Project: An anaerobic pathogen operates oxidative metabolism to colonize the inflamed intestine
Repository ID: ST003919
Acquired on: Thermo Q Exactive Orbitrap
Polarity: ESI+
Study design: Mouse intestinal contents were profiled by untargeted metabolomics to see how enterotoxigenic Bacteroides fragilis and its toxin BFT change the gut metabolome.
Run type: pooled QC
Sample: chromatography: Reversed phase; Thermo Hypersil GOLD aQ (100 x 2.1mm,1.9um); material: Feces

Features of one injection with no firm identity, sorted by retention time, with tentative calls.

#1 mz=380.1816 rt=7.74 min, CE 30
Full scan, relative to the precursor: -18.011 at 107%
Weak (≤ 10 %):
127.087 [C6H11N2O+] 70.065 [C4H8N+] 169.098 [C8H13N2O2+]
Medium (10–30 %):
120.081 [C8H10N+] 86.097 [C5H12N+] 166.087 [C9H12NO2+] 142.086 [C7H12NO2+]
Strong (> 30 %):
187.108 [C8H15N2O3+ loss of C10H11NO3] 215.103 [C9H15N2O4+ loss of C9H11NO2] 72.081 [C4H10N+]
ID: Tentatively Asp-Val-Phe, CC(C)C(NC(=O)C(N)CC(=O)O)C(=O)NC(Cc1ccccc1)C(=O)O or a related isomer (C18H25N3O6, [M+H]+).
Ranked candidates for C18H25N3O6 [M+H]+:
- Asp-Val-Phe, CC(C)C(NC(=O)C(N)CC(=O)O)C(=O)NC(Cc1ccccc1)C(=O)O, p=0.67
- not listed, p=0.33

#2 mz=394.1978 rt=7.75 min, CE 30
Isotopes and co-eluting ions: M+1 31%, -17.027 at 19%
Medium (10–30 %):
201.124 [C9H17N2O3+ loss of C10H11NO3] 394.193 [C19H28N3O6+ precursor] 263.101 183.113 [C9H15N2O2+] 235.107 [C12H15N2O3+ loss of C7H13NO3]
Strong (> 30 %):
86.097 [C5H12N+] 229.119 [C10H17N2O4+ loss of C9H11NO2] 120.081 [C8H10N+] 166.087 [C9H12NO2+] 281.113 [C13H17N2O5+ loss of C6H11NO]
ID: Likely formula C19H27N3O6 ([M+H]+, ion C19H28N3O6+).
Ranked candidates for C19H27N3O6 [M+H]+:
- Ile-Asp-Phe, CCC(C)C(N)C(=O)NC(CC(=O)O)C(=O)NC(Cc1ccccc1)C(=O)O, p=0.30
- Leu-Asp-Phe, CC(C)CC(N)C(=O)NC(CC(=O)O)C(=O)NC(Cc1ccccc1)C(=O)O, p=0.12
- not listed, p=0.58

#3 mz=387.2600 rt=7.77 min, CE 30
Medium (10–30 %):
70.065 [C4H8N+] 120.081 [C8H10N+] 72.081 [C4H10N+] 129.103 [C6H13N2O+] 84.081 [C5H10N+] 231.170 [C11H23N2O3+ loss of C7H12N2O2] 208.799 203.139 [C9H19N2O3+ loss of C9H16N2O2] 185.130
Strong (> 30 %):
86.097 [C5H12N+]
ID: Likely formula C18H34N4O5 ([M+H]+, ion C18H35N4O5+).
Ranked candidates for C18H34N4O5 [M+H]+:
- CCC(C)C(N)C(=O)NC(C)C(=O)NC(C)C(=O)NC(C(=O)O)C(C)CC, p=0.09
- CCC(C)C(NC(=O)C(NC(=O)C(C)NC(=O)C(C)N)C(C)CC)C(=O)O, p=0.06
- CCC(C)C(NC(=O)C(C)NC(=O)C(C)NC(=O)C(N)CC(C)C)C(=O)O (in silico), p=0.03
- not listed, p=0.82

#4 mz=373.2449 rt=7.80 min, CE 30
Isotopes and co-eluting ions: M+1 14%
Medium (10–30 %):
214.155 [C10H20N3O2+ loss of C7H13NO3] 242.150 [C11H20N3O3+ loss of C6H13NO2] 224.140 [C11H18N3O2+ loss of C6H15NO3] 84.045 [C4H6NO+] 83.061 [C4H7N2+]
Strong (> 30 %):
86.097 [C5H12N+] 132.102 [C6H14NO2+] 355.234 [C17H31N4O4+ loss of H2O] 196.145 [C10H18N3O+ loss of C7H15NO4] 197.129 [C10H17N2O2+ loss of C7H16N2O3]
ID: Tentatively Gln-Leu-Ile, CCC(C)C(NC(=O)C(CC(C)C)NC(=O)C(N)CCC(N)=O)C(=O)O or a related isomer (C17H32N4O5, [M+H]+).
Ranked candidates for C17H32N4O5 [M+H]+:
- Gln-Ile-Leu, CCC(C)C(NC(=O)C(N)CCC(N)=O)C(=O)NC(CC(C)C)C(=O)O, p=0.08
- Gln-Leu-Ile, CCC(C)C(NC(=O)C(CC(C)C)NC(=O)C(N)CCC(N)=O)C(=O)O, p=0.05
- Gln-Leu-Leu, CC(C)CC(NC(=O)C(CC(C)C)NC(=O)C(N)CCC(N)=O)C(=O)O, p=0.05
- not listed, p=0.82

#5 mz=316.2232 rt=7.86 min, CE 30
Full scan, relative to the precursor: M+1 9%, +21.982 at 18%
Weak (≤ 10 %):
187.072 [C7H11N2O4+ loss of C8H19N] 84.045 [C4H6NO+] 263.127
Medium (10–30 %):
185.129 [C9H17N2O2+ loss of C6H13NO2] 72.081 [C4H10N+] 70.065 [C4H8N+] 120.081 [C8H10N+ loss of C7H20N2O4]
Strong (> 30 %):
84.081 [C5H10N+] 86.097 [C5H12N+] 157.133 [C8H17N2O+ loss of C7H13NO3]
ID: Tentatively Ala-Leu-Ile, CCC(C)C(NC(=O)C(CC(C)C)NC(=O)C(C)N)C(=O)O or a related isomer (C15H29N3O4, [M+H]+).

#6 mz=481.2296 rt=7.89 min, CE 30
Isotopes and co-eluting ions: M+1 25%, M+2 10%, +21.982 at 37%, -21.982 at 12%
Medium (10–30 %):
86.097 [C5H12N+] 72.081 [C4H10N+] 70.065 [C4H8N+] 84.081 [C5H10N+] 463.218 [C22H31N4O7+ loss of H2O] 251.150 376.187 [C19H26N3O5+ loss of C3H7NO3]
Strong (> 30 %):
128.071 [C6H10NO2+] 481.229 [C22H33N4O8+ precursor] 312.155 [C14H22N3O5+ loss of C8H11NO3]
ID: Best ion formula, uncertain: C22H33N4O8+.

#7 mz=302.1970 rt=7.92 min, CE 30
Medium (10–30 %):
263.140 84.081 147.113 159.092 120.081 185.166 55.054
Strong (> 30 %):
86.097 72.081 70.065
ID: Tentative formulas, best first: C15H28NO5+, score 0.33; C16H32NS2+, score 0.09. By mass alone: 159.092 C10H11N2+, 86.097 C5H12N+, 84.081 C5H10N+, 72.081 C4H10N+, 70.065 C4H8N+, 55.054 C4H7+. Possible markers: 159.092 (tryptophan immonium), 86.097 (leucine or isoleucine immonium), 84.081 (lysine or pipecolate immonium). The spectrum may be mixed.

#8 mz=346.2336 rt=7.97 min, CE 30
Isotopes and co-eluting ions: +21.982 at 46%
Weak (≤ 10 %):
114.066 [C4H8N3O+] 111.853 83.955
Medium (10–30 %):
120.080 [C8H10N+] 84.081 [C5H10N+] 70.065 [C4H8N+] 101.071 [C4H9N2O+]
Strong (> 30 %):
187.144 [C9H19N2O2+ loss of C7H13NO3] 215.139 [C10H19N2O3+ loss of C6H13NO2] 86.097 [C5H12N+]
ID: Tentatively Thr-Leu-Ile, CCC(C)C(NC(=O)C(CC(C)C)NC(=O)C(N)C(C)O)C(=O)O or a related isomer (C16H31N3O5, [M+H]+).
Ranked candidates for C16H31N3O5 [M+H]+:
- Thr-Ile-Ile, CCC(C)C(NC(=O)C(NC(=O)C(N)C(C)O)C(C)CC)C(=O)O, p=0.18
- Thr-Leu-Ile, CCC(C)C(NC(=O)C(CC(C)C)NC(=O)C(N)C(C)O)C(=O)O, p=0.05
- Thr-Ile-Leu, CCC(C)C(NC(=O)C(N)C(C)O)C(=O)NC(CC(C)C)C(=O)O, p=0.04
- not listed, p=0.73

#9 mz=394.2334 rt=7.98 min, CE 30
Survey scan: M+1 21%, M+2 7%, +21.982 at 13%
Weak (≤ 10 %):
84.081 [C5H10N+] 281.150 [C14H21N2O4+ loss of C6H11NO] 120.081 [C8H10N+]
Medium (10–30 %):
72.081 [C4H10N+] 70.065 [C4H8N+] 231.170 [C11H23N2O3+ loss of C9H9NO2]
Strong (> 30 %):
136.076 [C8H10NO+] 249.160 [C14H21N2O2+ loss of C6H11NO3] 86.097 [C5H12N+] 277.155 [C15H21N2O3+ loss of C5H11NO2]
ID: Tentatively Tyr-Leu-Val, CC(C)CC(NC(=O)C(N)Cc1ccc(O)cc1)C(=O)NC(C(=O)O)C(C)C or a related isomer (C20H31N3O5, [M+H]+). Likely class: Carboxylic acids and derivatives.
Ranked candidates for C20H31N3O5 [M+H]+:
- Tyr-Leu-Val, CC(C)CC(NC(=O)C(N)Cc1ccc(O)cc1)C(=O)NC(C(=O)O)C(C)C, p=0.35
- Tyr-Ile-Val, CCC(C)C(NC(=O)C(N)Cc1ccc(O)cc1)C(=O)NC(C(=O)O)C(C)C, p=0.05
- Tyr-Val-Leu, CC(C)CC(NC(=O)C(NC(=O)C(N)Cc1ccc(O)cc1)C(C)C)C(=O)O, p=0.04
- not listed, p=0.56

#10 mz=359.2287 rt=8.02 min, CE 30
Medium (10–30 %):
296.139 72.081 [C4H10N+]
Strong (> 30 %):
86.097 [C5H12N+] 200.139 [C9H18N3O2+ loss of C7H13NO3] 342.144 177.066 [C9H9N2O2+ loss of C7H22N2O3] 70.065 [C4H8N+] 228.135 [C10H18N3O3+ loss of C6H13NO2] 84.081 [C5H10N+] 116.070 [C5H10NO2+]
ID: Tentatively Asn-Leu-Ile, CCC(C)C(NC(=O)C(CC(C)C)NC(=O)C(N)CC(N)=O)C(=O)O or a related isomer (C16H30N4O5, [M+H]+). Likely class: Polypeptides. A better scan would help confirm this. The spectrum may be mixed.

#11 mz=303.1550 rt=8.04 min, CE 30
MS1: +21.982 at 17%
Medium (10–30 %):
144.138 [C8H18NO+ loss of C5H5NO5] 132.102 [C6H14NO2+ loss of C7H9NO4] 120.066 [C4H10NO3+ loss of C9H13NO3] 285.146 87.100 72.081 [C4H10N+]
Strong (> 30 %):
86.097 [C5H12N+] 102.055 [C4H8NO2+] 172.060 [C7H10NO4+ loss of C6H13NO2] 144.066 [C6H10NO3+ loss of C7H13NO3]
ID: Likely formula C13H22N2O6 ([M+H]+, ion C13H23N2O6+).

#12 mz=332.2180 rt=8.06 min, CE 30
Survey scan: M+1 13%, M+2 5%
Weak (≤ 10 %):
132.102 [C6H14NO2+] 87.056 [C3H7N2O+] 60.045 [C2H6NO+] 128.107 245.187 72.081 70.065
Strong (> 30 %):
173.129 [C8H17N2O2+ loss of C7H13NO3] 201.123 [C9H17N2O3+ loss of C6H13NO2] 86.097 [C5H12N+]
ID: Tentatively Ser-Ile-Leu, CCC(C)C(NC(=O)C(N)CO)C(=O)NC(CC(C)C)C(=O)O or a related isomer (C15H29N3O5, [M+H]+).
Ranked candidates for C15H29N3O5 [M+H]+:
- Ser-Ile-Ile, CCC(C)C(NC(=O)C(NC(=O)C(N)CO)C(C)CC)C(=O)O, p=0.16
- Ser-Ile-Leu, CCC(C)C(NC(=O)C(N)CO)C(=O)NC(CC(C)C)C(=O)O, p=0.10
- Ser-Leu-Leu, CC(C)CC(NC(=O)C(CC(C)C)NC(=O)C(N)CO)C(=O)O, p=0.04
- Ser-Leu-Ile, CCC(C)C(NC(=O)C(CC(C)C)NC(=O)C(N)CO)C(=O)O, p=0.04
- not listed, p=0.66

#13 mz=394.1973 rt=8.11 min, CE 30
Strong (> 30 %):
136.076 [C8H10NO+] 120.081 [C8H10N+] 235.144 [C13H19N2O2+ loss of C6H9NO4] 263.139 [C14H19N2O3+ loss of C5H9NO3] 86.097 [C5H12N+] 72.081 [C4H10N+] 277.119 [C14H17N2O4+ loss of C5H11NO2] 394.194 [C19H28N3O6+ precursor] 249.123 [C13H17N2O3+ loss of C6H11NO3] 70.065 [C4H8N+]
ID: Likely formula C19H27N3O6 ([M+H]+, ion C19H28N3O6+). The spectrum may be mixed.
Ranked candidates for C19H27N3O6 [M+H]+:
- Phe-Glu-Val, CC(C)C(NC(=O)C(CCC(=O)O)NC(=O)C(N)Cc1ccccc1)C(=O)O, p=0.16
- not listed, p=0.84

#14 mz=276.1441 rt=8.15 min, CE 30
Medium (10–30 %):
241.108 [C12H17O5+ loss of H2O + NH3] 84.081 [C5H10N+ loss of C7H12O6] 234.044 130.064
Strong (> 30 %):
208.133 86.097 [C5H12N+ loss of C7H10O6] 230.138 [C11H20NO4+ loss of CH2O2] 230.082
ID: Best ion formula, uncertain: C12H22NO6+.

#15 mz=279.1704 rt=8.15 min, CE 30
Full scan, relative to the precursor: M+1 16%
Weak (≤ 10 %):
86.097 132.102 233.165 209.003
Medium (10–30 %):
279.170 [C15H23N2O3+ precursor]
Strong (> 30 %):
120.081 [C8H10N+ loss of C7H13NO3]
ID: Tentatively H-Phe-Leu-OH, CC(C)CC(NC(=O)C(N)Cc1ccccc1)C(=O)O or a related isomer (C15H22N2O3, [M+H]+). Likely class: Carboxylic acids and derivatives.

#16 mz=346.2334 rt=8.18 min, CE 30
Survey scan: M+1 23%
Medium (10–30 %):
84.082 [C5H10N+] 120.081 [C8H10N+] 74.060 [C3H8NO+] 72.081 [C4H10N+]
Strong (> 30 %):
86.097 [C5H12N+] 215.139 [C10H19N2O3+ loss of C6H13NO2] 187.145 [C9H19N2O2+ loss of C7H13NO3] 105.033 [C7H5O+] 233.149 [C10H21N2O4+ loss of C6H11NO] 70.065 [C4H8N+]
ID: Tentatively Thr-Leu-Ile, CCC(C)C(NC(=O)C(CC(C)C)NC(=O)C(N)C(C)O)C(=O)O or a related isomer (C16H31N3O5, [M+H]+). Likely class: Polypeptides.
Ranked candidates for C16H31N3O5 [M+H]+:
- Thr-Ile-Ile, CCC(C)C(NC(=O)C(NC(=O)C(N)C(C)O)C(C)CC)C(=O)O, p=0.13
- Thr-Ile-Leu, CCC(C)C(NC(=O)C(N)C(C)O)C(=O)NC(CC(C)C)C(=O)O, p=0.07
- Thr-Leu-Ile, CCC(C)C(NC(=O)C(CC(C)C)NC(=O)C(N)C(C)O)C(=O)O, p=0.05
- not listed, p=0.75

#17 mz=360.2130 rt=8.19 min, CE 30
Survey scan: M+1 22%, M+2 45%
Weak (≤ 10 %):
360.215 [C16H30N3O6+ precursor] 84.081 [C5H10N+] 70.065 [C4H8N+] 72.081 [C4H10N+] 120.081 [C8H10N+]
Medium (10–30 %):
247.129 [C10H19N2O5+ loss of C6H11NO] 132.102 [C6H14NO2+]
Strong (> 30 %):
86.097 [C5H12N+] 201.124 [C9H17N2O3+ loss of C7H13NO3] 229.118 [C10H17N2O4+ loss of C6H13NO2]
ID: Tentatively Leu-Asp-Ile, CCC(C)C(NC(=O)C(CC(=O)O)NC(=O)C(N)CC(C)C)C(=O)O or a related isomer (C16H29N3O6, [M+H]+).
Ranked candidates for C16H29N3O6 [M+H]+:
- Ile-Asp-Ile, CCC(C)C(N)C(=O)NC(CC(=O)O)C(=O)NC(C(=O)O)C(C)CC, p=0.13
- Leu-Asp-Ile, CCC(C)C(NC(=O)C(CC(=O)O)NC(=O)C(N)CC(C)C)C(=O)O, p=0.08
- Ile-Asp-Leu, CCC(C)C(N)C(=O)NC(CC(=O)O)C(=O)NC(CC(C)C)C(=O)O, p=0.06
- Leu-Asp-Leu, CC(C)CC(N)C(=O)NC(CC(=O)O)C(=O)NC(CC(C)C)C(=O)O, p=0.06
- not listed, p=0.67

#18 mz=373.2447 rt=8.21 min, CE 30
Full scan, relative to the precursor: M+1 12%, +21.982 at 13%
Weak (≤ 10 %):
225.124 [C11H17N2O3+ loss of C6H16N2O2] 243.135 [C11H19N2O4+ loss of C6H14N2O] 112.051 [C4H6N3O+] 260.161 [C11H22N3O4+ loss of C6H11NO]
Medium (10–30 %):
131.118 [C6H15N2O+] 70.065 [C4H8N+] 84.081 [C5H10N+] 373.244 [C17H33N4O5+ precursor]
Strong (> 30 %):
86.097 [C5H12N+] 242.150 [C11H20N3O3+ loss of C6H13NO2]
ID: Tentatively Gln-Leu-Ile, CCC(C)C(NC(=O)C(CC(C)C)NC(=O)C(N)CCC(N)=O)C(=O)O or a related isomer (C17H32N4O5, [M+H]+).

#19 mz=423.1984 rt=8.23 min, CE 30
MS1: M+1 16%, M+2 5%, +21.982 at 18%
Medium (10–30 %):
187.079 [C9H15O2S+] 254.157 [C14H24NOS+ loss of C4H11NO4S] 359.201 [C17H31N2O4S+ loss of CH4OS] 86.097 [C5H12N+]
Strong (> 30 %):
423.199 [C18H35N2O5S2+ precursor] 318.156 [C15H28NO2S2+ loss of C3H7NO3] 84.081 [C5H10N+] 123.080 [C8H11O+] 235.082 [C10H19O2S2+ loss of C8H16N2O3] 405.188 [C18H33N2O4S2+ loss of H2O]
ID: Likely formula C18H34N2O5S2 ([M+H]+, ion C18H35N2O5S2+).

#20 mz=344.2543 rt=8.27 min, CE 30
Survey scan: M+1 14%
Weak (≤ 10 %):
70.065 [C4H8N+] 72.081 [C4H10N+] 118.086 344.252 [C17H34N3O4+ precursor] 84.081 227.150
Medium (10–30 %):
231.171 [C11H23N2O3+ loss of C6H11NO]
Strong (> 30 %):
86.097 [C5H12N+] 227.175 [C12H23N2O2+ loss of C5H11NO2] 199.181 [C11H23N2O+ loss of C6H11NO3]
ID: Tentatively Leu-Ile-Val, CCC(C)C(NC(=O)C(N)CC(C)C)C(=O)NC(C(=O)O)C(C)C or a related isomer (C17H33N3O4, [M+H]+).
Ranked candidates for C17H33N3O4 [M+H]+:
- Ile-Ile-Val, CCC(C)C(N)C(=O)NC(C(=O)NC(C(=O)O)C(C)C)C(C)CC, p=0.18
- Leu-Ile-Val, CCC(C)C(NC(=O)C(N)CC(C)C)C(=O)NC(C(=O)O)C(C)C, p=0.07
- Ile-Leu-Val, CCC(C)C(N)C(=O)NC(CC(C)C)C(=O)NC(C(=O)O)C(C)C, p=0.07
- Leu-Leu-Val, CC(C)CC(N)C(=O)NC(CC(C)C)C(=O)NC(C(=O)O)C(C)C, p=0.05
- not listed, p=0.63

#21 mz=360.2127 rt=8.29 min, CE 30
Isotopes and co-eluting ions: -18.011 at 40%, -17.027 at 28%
Medium (10–30 %):
155.118 [C8H15N2O+] 72.081 [C4H10N+] 120.081 [C8H10N+] 209.062 84.081 [C5H10N+]
Strong (> 30 %):
201.123 [C9H17N2O3+ loss of C7H13NO3] 86.097 [C5H12N+] 70.065 [C4H8N+] 183.113 [C9H15N2O2+ loss of C7H15NO4] 229.119 [C10H17N2O4+ loss of C6H13NO2]
ID: Tentatively Leu-Asp-Ile, CCC(C)C(NC(=O)C(CC(=O)O)NC(=O)C(N)CC(C)C)C(=O)O or a related isomer (C16H29N3O6, [M+H]+).
Ranked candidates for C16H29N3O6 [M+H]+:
- Ile-Asp-Ile, CCC(C)C(N)C(=O)NC(CC(=O)O)C(=O)NC(C(=O)O)C(C)CC, p=0.11
- Leu-Asp-Leu, CC(C)CC(N)C(=O)NC(CC(=O)O)C(=O)NC(CC(C)C)C(=O)O, p=0.08
- Leu-Asp-Ile, CCC(C)C(NC(=O)C(CC(=O)O)NC(=O)C(N)CC(C)C)C(=O)O, p=0.07
- Ile-Asp-Leu, CCC(C)C(N)C(=O)NC(CC(=O)O)C(=O)NC(CC(C)C)C(=O)O, p=0.06
- not listed, p=0.68

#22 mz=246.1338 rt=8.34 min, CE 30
Strong (> 30 %):
72.081 [C4H10N+ loss of C7H10O5] 209.995 86.097 [C5H12N+ loss of C6H8O5] 146.118 [C7H16NO2+ loss of C4H4O3] 73.084 147.121 143.071 [C7H11O3+ loss of C4H9NO2] 142.002 125.060 [C7H9O2+ loss of C4H11NO3] 151.076 [C9H11O2+ loss of C2H9NO3]
ID: Best ion formula, uncertain: C11H20NO5+.

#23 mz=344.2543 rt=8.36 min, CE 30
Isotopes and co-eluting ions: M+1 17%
Weak (≤ 10 %):
70.065 [C4H8N+] 245.186 [C12H25N2O3+ loss of C5H9NO] 84.081 [C5H10N+] 129.102 [C6H13N2O+] 208.969 120.081 [C8H10N+]
Strong (> 30 %):
86.097 [C5H12N+] 185.165 [C10H21N2O+ loss of C7H13NO3] 213.160 [C11H21N2O2+ loss of C6H13NO2] 72.081 [C4H10N+]
ID: Tentatively Val-Leu-Ile, CCC(C)C(NC(=O)C(CC(C)C)NC(=O)C(N)C(C)C)C(=O)O or a related isomer (C17H33N3O4, [M+H]+).
Ranked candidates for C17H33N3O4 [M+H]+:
- Val-Ile-Ile, CCC(C)C(NC(=O)C(NC(=O)C(N)C(C)C)C(C)CC)C(=O)O, p=0.06
- Val-Ile-Leu, CCC(C)C(NC(=O)C(N)C(C)C)C(=O)NC(CC(C)C)C(=O)O, p=0.04
- Val-Leu-Ile, CCC(C)C(NC(=O)C(CC(C)C)NC(=O)C(N)C(C)C)C(=O)O, p=0.03
- not listed, p=0.87

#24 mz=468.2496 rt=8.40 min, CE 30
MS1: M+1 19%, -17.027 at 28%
Strong (> 30 %):
70.065 [C4H8N+] 468.250 [C26H34N3O5+ precursor] 136.076 [C8H10NO+] 204.102 [C12H14NO2+] 86.097 [C5H12N+] 292.202 [C16H26N3O2+ loss of C10H8O3] 177.054 [C10H9O3+] 129.103 [C6H13N2O+] 72.081 [C4H10N+] 84.081 [C5H10N+]
ID: Tentatively COc1cc(C=CC(=O)N(CCCN)CCCCNC(=O)C=Cc2ccc(O)cc2)ccc1O or a related isomer (C26H33N3O5, [M+H]+).
Ranked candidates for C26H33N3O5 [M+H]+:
- COc1cc(C=CC(=O)N(CCCCN)CCCNC(=O)C=Cc2ccc(O)cc2)ccc1O, p=0.07
- COc1cc(C=CC(=O)N(CCCN)CCCCNC(=O)C=Cc2ccc(O)cc2)ccc1O, p=0.03
- not listed, p=0.90

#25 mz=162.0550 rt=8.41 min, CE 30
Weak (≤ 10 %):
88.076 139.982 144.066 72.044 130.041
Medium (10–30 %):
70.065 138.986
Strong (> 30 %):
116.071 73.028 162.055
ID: Composition C9H8NO2+; not identified further. The spectrum may be mixed.

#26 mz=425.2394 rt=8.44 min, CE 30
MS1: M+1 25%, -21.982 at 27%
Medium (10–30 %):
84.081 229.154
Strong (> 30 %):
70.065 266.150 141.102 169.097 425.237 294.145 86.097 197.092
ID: Tentative formulas, best first: C20H33N4O6+, score 0.49. By mass alone: 169.097 C8H13N2O2+, 141.102 C7H13N2O+, 86.097 C5H12N+, 84.081 C5H10N+, 70.065 C4H8N+. Possible markers: 86.097 (leucine or isoleucine immonium), 84.081 (lysine or pipecolate immonium), 70.065 (proline immonium).

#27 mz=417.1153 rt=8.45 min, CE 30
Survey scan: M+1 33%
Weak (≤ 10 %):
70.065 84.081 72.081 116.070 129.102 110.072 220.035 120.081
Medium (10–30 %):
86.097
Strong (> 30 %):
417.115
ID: Tentative formulas, best first: C17H17N6O7+, score 0.49. By mass alone: 129.102 C6H13N2O+, 120.081 C8H10N+, 116.070 C5H10NO2+, 110.072 C5H8N3+, 86.097 C5H12N+, 84.081 C5H10N+, 72.081 C4H10N+, 70.065 C4H8N+. Possible markers: 86.097 (leucine or isoleucine immonium), 84.081 (lysine or pipecolate immonium), 70.065 (proline immonium).

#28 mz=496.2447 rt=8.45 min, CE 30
Weak (≤ 10 %):
116.071 [C5H10NO2+] 118.086 [C5H12NO2+] 129.103 [C6H13N2O+]
Medium (10–30 %):
408.143 70.065 [C4H8N+] 72.081 [C4H10N+] 120.081 [C8H10N+] 84.081 [C5H10N+]
Strong (> 30 %):
496.243 [C27H34N3O6+ precursor] 86.097 [C5H12N+]
ID: Best ion formula, uncertain: C27H34N3O6+.
Ranked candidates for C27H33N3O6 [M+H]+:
- COc1c2ccc(c1OC)Oc1cc(ccc1O)C=CC(=O)NCCCNCCCCNC(=O)C=C2, p=0.09
- COc1cc2cc(OC)c1C=CC(=O)NCCCCNCCCNC(=O)C=Cc1ccc(O)c(c1)O2, p=0.05
- COc1cc2ccc1Oc1cc(cc(OC)c1O)C=CC(=O)NCCCCNCCCNC(=O)C=C2 (in silico), p=0.04
- not listed, p=0.82

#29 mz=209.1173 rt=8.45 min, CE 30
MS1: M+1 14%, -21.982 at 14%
Medium (10–30 %):
163.112 [C11H15O+ loss of CH2O2] 121.101 [C9H13+ loss of C3H4O3] 93.070 [C7H9+ loss of C5H8O3]
Strong (> 30 %):
209.117 [C12H17O3+ precursor] 131.086 [C10H11+ loss of C2H6O3] 149.096 [C10H13O+ loss of C2H4O2] 191.107 [C12H15O2+ loss of H2O] 145.102 [C11H13+ loss of CH2O2 + H2O] 107.086 [C8H11+ loss of C4H6O3] 121.065 [C8H9O+ loss of C4H8O2]
ID: Tentatively 12-hydroxyjasmonic acid, O=C(O)CC1CCC(=O)C1CC=CCCO or a related isomer (C12H18O4, [M+H-H2O]+).
Ranked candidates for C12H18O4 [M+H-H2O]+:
- 12-hydroxyjasmonic acid, O=C(O)CC1CCC(=O)C1CC=CCCO, p=0.11
- 4'-hydroxyjasmonic acid, CC(O)C=CCC1C(=O)CCC1CC(=O)O, p=0.06
- not listed, p=0.83

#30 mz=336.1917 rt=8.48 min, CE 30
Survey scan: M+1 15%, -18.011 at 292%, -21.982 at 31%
Weak (≤ 10 %):
120.081 [C8H10N+] 72.081 [C4H10N+] 70.065 [C4H8N+] 116.071 [C5H10NO2+] 69.070 [C5H9+]
Medium (10–30 %):
166.087 [C9H12NO2+ loss of C8H14N2O2] 336.191 [C17H26N3O4+ precursor] 223.109 171.113 [C8H15N2O2+ loss of C9H11NO2]
Strong (> 30 %):
86.097 [C5H12N+]
ID: Tentatively Ile-Gly-Phe, CCC(C)C(N)C(=O)NCC(=O)NC(Cc1ccccc1)C(=O)O or a related isomer (C17H25N3O4, [M+H]+).
Ranked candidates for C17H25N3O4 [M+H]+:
- Ile-Gly-Phe, CCC(C)C(N)C(=O)NCC(=O)NC(Cc1ccccc1)C(=O)O, p=0.59
- Leu-Gly-Phe, CC(C)CC(N)C(=O)NCC(=O)NC(Cc1ccccc1)C(=O)O, p=0.15
- not listed, p=0.26

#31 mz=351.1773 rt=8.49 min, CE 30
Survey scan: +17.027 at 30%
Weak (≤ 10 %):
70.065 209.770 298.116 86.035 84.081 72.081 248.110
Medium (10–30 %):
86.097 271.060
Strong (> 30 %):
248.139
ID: By mass alone: 86.097 C5H12N+, 84.081 C5H10N+, 72.081 C4H10N+, 70.065 C4H8N+.

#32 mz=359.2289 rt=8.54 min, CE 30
Medium (10–30 %):
120.080 [C8H10N+] 189.123 [C8H17N2O3+ loss of C8H14N2O2] 84.081 [C5H10N+] 228.134 [C10H18N3O3+ loss of C6H13NO2] 210.254 72.081 [C4H10N+] 129.103 [C6H13N2O+]
Strong (> 30 %):
86.097 [C5H12N+] 70.065 [C4H8N+] 143.118 [C7H15N2O+]
ID: Best ion formula, uncertain: C16H31N4O5+.

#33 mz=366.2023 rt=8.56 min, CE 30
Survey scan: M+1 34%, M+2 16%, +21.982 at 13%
Medium (10–30 %):
166.086 [C9H12NO2+] 70.065 [C4H8N+] 84.081 [C5H10N+] 87.056 [C3H7N2O+]
Strong (> 30 %):
86.097 [C5H12N+] 207.113 [C11H15N2O2+ loss of C7H13NO3] 120.081 [C8H10N+] 253.118 [C12H17N2O4+ loss of C6H11NO] 201.123 [C9H17N2O3+ loss of C9H11NO2] 235.108 [C12H15N2O3+ loss of C6H13NO2]
ID: Tentatively Leu-Ser-Phe, CC(C)CC(N)C(=O)NC(CO)C(=O)NC(Cc1ccccc1)C(=O)O or a related isomer (C18H27N3O5, [M+H]+). Likely class: Polypeptides.

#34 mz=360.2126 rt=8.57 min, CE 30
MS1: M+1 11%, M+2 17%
Weak (≤ 10 %):
195.077 [C9H11N2O3+ loss of C7H19NO3] 208.859 70.065 [C4H8N+] 155.118 [C8H15N2O+] 84.081 [C5H10N+] 72.081 [C4H10N+]
Medium (10–30 %):
132.102 [C6H14NO2+]
Strong (> 30 %):
201.123 [C9H17N2O3+ loss of C7H13NO3] 86.097 [C5H12N+] 229.118 [C10H17N2O4+ loss of C6H13NO2]
ID: Tentatively Asp-Ile-Ile, CCC(C)C(NC(=O)C(NC(=O)C(N)CC(=O)O)C(C)CC)C(=O)O or a related isomer (C16H29N3O6, [M+H]+).
